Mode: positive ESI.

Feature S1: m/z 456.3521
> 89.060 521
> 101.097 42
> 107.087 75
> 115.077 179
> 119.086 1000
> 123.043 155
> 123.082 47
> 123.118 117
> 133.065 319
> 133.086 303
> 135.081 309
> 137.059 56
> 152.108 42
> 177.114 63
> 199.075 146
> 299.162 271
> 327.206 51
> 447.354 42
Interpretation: Ion C22H50NO8+, likely [M+NH4]+ of C22H46O8; structure open. This scan alone may not settle the call. (p = 0.88). tR 4.8 min.
Fragment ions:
  m/z 89.060 C4H9O2+
  m/z 101.097 C6H13O+
  m/z 107.087 C8H11+
  m/z 119.086 C9H11+
  m/z 133.065 C9H9O+
  m/z 133.086 C6H13O3+
  m/z 135.081 C9H11O+
  m/z 152.108 C9H14NO+
Candidates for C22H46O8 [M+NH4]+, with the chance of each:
  23% CCCCCCCCOCCOCCOCCOCCOCCOCCOCCO
  3% CCCCC(CC)COCCOCCOCCOCCOCCOCCOCCO
  74% other

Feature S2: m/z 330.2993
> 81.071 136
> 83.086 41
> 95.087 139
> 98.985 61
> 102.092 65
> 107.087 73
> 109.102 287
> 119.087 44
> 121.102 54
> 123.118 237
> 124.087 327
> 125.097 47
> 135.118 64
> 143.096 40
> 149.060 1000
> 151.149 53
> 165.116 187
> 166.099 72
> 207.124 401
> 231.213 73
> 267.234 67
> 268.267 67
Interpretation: Best ion formula, uncertain: C19H40NO3+. tR 4.8 min.

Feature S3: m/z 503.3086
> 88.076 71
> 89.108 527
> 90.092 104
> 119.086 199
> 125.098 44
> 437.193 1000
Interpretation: By mass alone: 119.086 C9H11+, 90.092 C4H12NO+, 89.108 C4H13N2+, 88.076 C4H10NO+. tR 4.9 min.

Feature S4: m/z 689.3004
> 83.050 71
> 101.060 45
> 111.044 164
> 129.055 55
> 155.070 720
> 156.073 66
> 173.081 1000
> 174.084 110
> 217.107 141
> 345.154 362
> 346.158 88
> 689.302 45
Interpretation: Best ion formula, uncertain: C32H49O16+. (p = 0.68). tR 4.9 min.
Fragment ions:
  m/z 83.050 C5H7O+
  m/z 101.060 C5H9O2+
  m/z 111.044 C6H7O2+
  m/z 129.055 C6H9O3+
  m/z 155.070 C8H11O3+
  m/z 173.081 C8H13O4+
  m/z 217.107 C10H17O5+
  m/z 345.154 C16H25O8+
  m/z 689.302 precursor
Candidates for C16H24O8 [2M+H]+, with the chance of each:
  30% 1,4,11,14-tetraoxacycloicosane-5,10,15,20-tetrone, O=C1CCCCC(=O)OCCOC(=O)CCCCC(=O)OCCO1
  70% other

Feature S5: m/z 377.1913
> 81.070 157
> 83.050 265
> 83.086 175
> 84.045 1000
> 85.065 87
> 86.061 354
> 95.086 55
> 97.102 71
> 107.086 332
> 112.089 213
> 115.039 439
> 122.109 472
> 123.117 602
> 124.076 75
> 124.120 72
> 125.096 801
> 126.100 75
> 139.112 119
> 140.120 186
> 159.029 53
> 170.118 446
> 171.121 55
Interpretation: By mass alone: 115.039 C5H7O3+, 107.086 C8H11+, 97.102 C7H13+, 95.086 C7H11+, 86.061 C4H8NO+, 85.065 C5H9O+, 84.045 C4H6NO+, 83.086 C6H11+, 83.050 C5H7O+, 81.070 C6H9+. Formula candidates: C16H29N2O8+ 0.37. tR 5.0 min.

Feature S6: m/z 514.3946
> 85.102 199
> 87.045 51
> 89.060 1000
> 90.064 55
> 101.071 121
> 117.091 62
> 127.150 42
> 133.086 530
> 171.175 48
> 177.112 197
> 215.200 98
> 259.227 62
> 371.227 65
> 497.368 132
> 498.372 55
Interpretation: [M+NH4]+ of C25H52O9; best candidate, uncertain: CCCCCCCCCOCCOCCOCCOCCOCCOCCOCCOCCO. (p = 0.64). tR 5.1 min.
Fragment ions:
  m/z 85.102 C6H13+
  m/z 87.045 C4H7O2+
  m/z 89.060 C4H9O2+
  m/z 117.091 C6H13O2+
  m/z 133.086 C6H13O3+
  m/z 171.175 C11H23O+
  m/z 177.112 C8H17O4+
  m/z 215.200 C13H27O2+
  m/z 259.227 C15H31O3+
  m/z 371.227 C16H35O9+
  m/z 497.368 C25H53O9+ (loss of NH3)
Candidates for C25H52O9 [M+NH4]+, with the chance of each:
  64% CCCCCCCCCOCCOCCOCCOCCOCCOCCOCCOCCO
  36% other

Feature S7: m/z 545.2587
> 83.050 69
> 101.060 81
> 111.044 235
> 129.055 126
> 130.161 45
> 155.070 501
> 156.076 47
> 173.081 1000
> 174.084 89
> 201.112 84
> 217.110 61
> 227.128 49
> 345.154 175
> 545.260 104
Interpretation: Best ion formula, uncertain: C26H41O12+. (p = 0.60). tR 4.9 min.
Fragment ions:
  m/z 83.050 C5H7O+
  m/z 101.060 C5H9O2+
  m/z 111.044 C6H7O2+
  m/z 129.055 C6H9O3+
  m/z 155.070 C8H11O3+
  m/z 173.081 C8H13O4+
  m/z 201.112 C10H17O4+
  m/z 227.128 C12H19O4+
  m/z 345.154 C16H25O8+
  m/z 545.260 precursor

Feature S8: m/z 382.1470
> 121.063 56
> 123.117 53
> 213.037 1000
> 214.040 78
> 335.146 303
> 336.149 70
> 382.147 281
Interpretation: Best ion formula, uncertain: C16H25NNaO8+. (p = 0.64). tR 5.0 min.
Fragment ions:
  m/z 121.063 C6H10NaO+
  m/z 213.037 C7H10NaO6+
  m/z 382.147 precursor

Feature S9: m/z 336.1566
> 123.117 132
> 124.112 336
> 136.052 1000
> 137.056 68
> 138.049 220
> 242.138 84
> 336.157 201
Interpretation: Best ion formula, uncertain: C15H27ClNO5+. (p = 0.50). tR 4.7 min.
Fragment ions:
  m/z 124.112 C8H14N+
  m/z 136.052 C5H11ClNO+
  m/z 242.138 C12H20NO4+ (loss of C3H7ClO)
  m/z 336.157 precursor
Candidates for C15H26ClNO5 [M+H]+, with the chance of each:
  15% CC1(C)CC(OC(=O)CCC(=O)O)CC(C)(C)N1OCCCl (in silico)
  85% other

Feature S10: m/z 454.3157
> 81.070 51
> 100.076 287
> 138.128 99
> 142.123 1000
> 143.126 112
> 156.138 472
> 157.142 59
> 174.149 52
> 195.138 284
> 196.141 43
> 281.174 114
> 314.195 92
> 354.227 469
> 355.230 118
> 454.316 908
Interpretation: Ion C25H44NO6+, likely [M+H]+ of C25H43NO6; structure open. (p = 0.77). tR 5.1 min.
Fragment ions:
  m/z 81.070 C6H9+
  m/z 100.076 C5H10NO+
  m/z 138.128 C9H16N+
  m/z 142.123 C8H16NO+
  m/z 156.138 C9H18NO+
  m/z 174.149 C9H20NO2+
  m/z 195.138 C12H19O2+
  m/z 281.174 C16H25O4+
  m/z 354.227 C19H32NO5+
  m/z 454.316 precursor

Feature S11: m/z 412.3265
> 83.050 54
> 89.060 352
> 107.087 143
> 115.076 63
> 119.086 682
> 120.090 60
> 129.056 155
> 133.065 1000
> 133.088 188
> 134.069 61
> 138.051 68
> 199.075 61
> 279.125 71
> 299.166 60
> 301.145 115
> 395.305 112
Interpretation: Ion C20H46NO7+, likely [M+NH4]+ of C20H42O7; structure open. Likely class: Organooxygen compounds. This scan alone may not settle the call. (p = 0.93). tR 4.8 min.
Fragment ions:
  m/z 89.060 C4H9O2+
  m/z 115.076 C6H11O2+
  m/z 119.086 C9H11+
  m/z 133.065 C9H9O+
Candidates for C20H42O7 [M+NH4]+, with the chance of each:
  34% CCCCCCCCOCCOCCOCCOCCOCCOCCO
  3% CCCCC(CC)COCCOCCOCCOCCOCCOCCO
  63% other

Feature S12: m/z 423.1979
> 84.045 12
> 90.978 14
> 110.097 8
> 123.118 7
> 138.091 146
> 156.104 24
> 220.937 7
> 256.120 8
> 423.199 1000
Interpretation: Composition C20H32NaO8+; not identified further. Another ion of the same compound would help confirm this. tR 4.9 min.

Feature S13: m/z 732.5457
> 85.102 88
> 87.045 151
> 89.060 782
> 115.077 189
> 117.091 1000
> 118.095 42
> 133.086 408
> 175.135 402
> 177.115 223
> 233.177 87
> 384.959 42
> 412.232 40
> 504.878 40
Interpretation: Best ion formula, uncertain: C36H78NO13+. (p = 0.82). tR 5.0 min.
Fragment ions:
  m/z 85.102 C6H13+
  m/z 87.045 C4H7O2+
  m/z 89.060 C4H9O2+
  m/z 117.091 C6H13O2+
  m/z 133.086 C6H13O3+
  m/z 175.135 C12H17N+•
  m/z 177.115 C11H15NO+•

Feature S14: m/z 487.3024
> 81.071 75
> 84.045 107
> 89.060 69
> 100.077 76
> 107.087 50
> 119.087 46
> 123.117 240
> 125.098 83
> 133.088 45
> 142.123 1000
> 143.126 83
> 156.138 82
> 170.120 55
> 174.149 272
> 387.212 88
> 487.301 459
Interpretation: Best ion formula, uncertain: C27H44NaO6+. The call may need more than this one scan. Some main peaks are unassigned, so the spectrum may be mixed. tR 5.0 min.

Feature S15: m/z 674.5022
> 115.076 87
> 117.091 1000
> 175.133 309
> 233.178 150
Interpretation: [M+NH4]+ of C33H68O12; best candidate, uncertain: PPG (11), CC(O)COC(C)COC(C)COC(C)COC(C)COC(C)COC(C)COC(C)COC(C)COC(C)COC(C)CO. (p = 0.69). tR 4.8 min.
Fragment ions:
  m/z 115.076 C6H11O2+
  m/z 117.091 C6H13O2+
  m/z 175.133 C9H19O3+
  m/z 233.178 C15H23NO+•
Candidates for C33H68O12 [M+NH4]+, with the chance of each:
  69% PPG (11), CC(O)COC(C)COC(C)COC(C)COC(C)COC(C)COC(C)COC(C)COC(C)COC(C)COC(C)CO
  31% other

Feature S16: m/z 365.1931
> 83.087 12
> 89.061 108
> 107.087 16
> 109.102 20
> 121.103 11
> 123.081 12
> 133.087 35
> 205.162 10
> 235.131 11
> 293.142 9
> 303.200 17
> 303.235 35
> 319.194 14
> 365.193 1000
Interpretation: Best ion formula, uncertain: C18H30NaO6+. tR 5.0 min.

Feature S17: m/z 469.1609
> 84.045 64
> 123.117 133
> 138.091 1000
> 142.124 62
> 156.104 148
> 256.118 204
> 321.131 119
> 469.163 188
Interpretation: Best ion formula, uncertain: C24H30KO7+. Another ion of the same compound would help confirm this. Some main peaks are unassigned, so the spectrum may be mixed. tR 4.8 min.

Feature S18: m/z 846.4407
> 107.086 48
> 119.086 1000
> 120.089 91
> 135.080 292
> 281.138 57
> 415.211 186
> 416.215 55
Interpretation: Best ion formula, uncertain: C48H64NO12+. Another ion of the same compound would help confirm this. (p = 0.73). tR 4.9 min.
Fragment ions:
  m/z 107.086 C8H11+
  m/z 119.086 C9H11+
  m/z 135.080 C9H11O+
  m/z 281.138 C15H21O5+
  m/z 415.211 C24H31O6+

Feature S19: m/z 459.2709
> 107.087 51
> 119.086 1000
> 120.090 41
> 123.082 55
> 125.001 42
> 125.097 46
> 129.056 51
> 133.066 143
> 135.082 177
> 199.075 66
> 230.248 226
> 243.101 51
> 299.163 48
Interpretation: Ion C20H44O9P+, likely [M+H]+ of C20H43O9P; structure open. This scan alone may not settle the call. (p = 0.92). tR 4.8 min.
Fragment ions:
  m/z 107.087 C8H11+
  m/z 119.086 C9H11+
  m/z 123.082 C8H11O+
  m/z 125.001 C2H6O4P+
  m/z 125.097 C8H13O+
  m/z 129.056 C6H9O3+
  m/z 199.075 C6H16O5P+
  m/z 299.163 C12H28O6P+
Candidates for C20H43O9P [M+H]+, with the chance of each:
  47% CCCCCCCCCCOCCOCCOCCOCCOCCOP(=O)(O)O
  53% other

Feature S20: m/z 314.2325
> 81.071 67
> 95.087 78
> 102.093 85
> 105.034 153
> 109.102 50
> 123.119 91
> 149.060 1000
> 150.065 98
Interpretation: Composition C17H32NO4+; not identified further. This scan alone may not settle the call. (p = 0.91). tR 5.0 min.
Fragment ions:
  m/z 105.034 C7H5O+
  m/z 109.102 C8H13+
  m/z 149.060 C9H9O2+

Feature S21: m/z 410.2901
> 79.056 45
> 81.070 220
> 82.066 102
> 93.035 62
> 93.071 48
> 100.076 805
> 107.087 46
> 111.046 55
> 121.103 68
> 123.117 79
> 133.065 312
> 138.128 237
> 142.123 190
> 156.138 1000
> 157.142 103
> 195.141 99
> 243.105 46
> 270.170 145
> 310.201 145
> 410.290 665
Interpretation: Tentatively the lipid FA 18:2 amide of glutamic acid (C23H39NO5, [M+H]+). This scan alone may not settle the call. (p = 0.51). tR 5.0 min.
Fragment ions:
  m/z 81.070 C6H9+
  m/z 82.066 C5H8N+
  m/z 100.076 C5H10NO+
  m/z 133.065 C9H9O+
  m/z 138.128 C9H16N+
  m/z 142.123 C8H16NO+
  m/z 156.138 C9H18NO+
  m/z 270.170 C14H24NO4+
  m/z 310.201 C17H28NO4+
  m/z 410.290 precursor

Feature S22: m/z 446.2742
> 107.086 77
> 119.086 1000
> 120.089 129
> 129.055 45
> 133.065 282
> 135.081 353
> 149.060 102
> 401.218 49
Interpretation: Best ion formula, uncertain: C22H40NO8+. This scan alone may not settle the call. (p = 0.68). tR 4.9 min.
Fragment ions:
  m/z 107.086 C8H11+
  m/z 119.086 C9H11+
  m/z 129.055 C6H9O3+
  m/z 133.065 C9H9O+
  m/z 135.081 C9H11O+
  m/z 149.060 C9H9O2+
  m/z 401.218 C20H33O8+ (loss of C2H7N)

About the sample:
Listed for the study as a whole: Homo sapiens, environmental samples
Acquired on: Orbitrap (Q-Exactive)
Preparation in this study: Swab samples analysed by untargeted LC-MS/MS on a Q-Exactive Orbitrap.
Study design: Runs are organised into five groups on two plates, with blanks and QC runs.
Sample: material: swab
Repository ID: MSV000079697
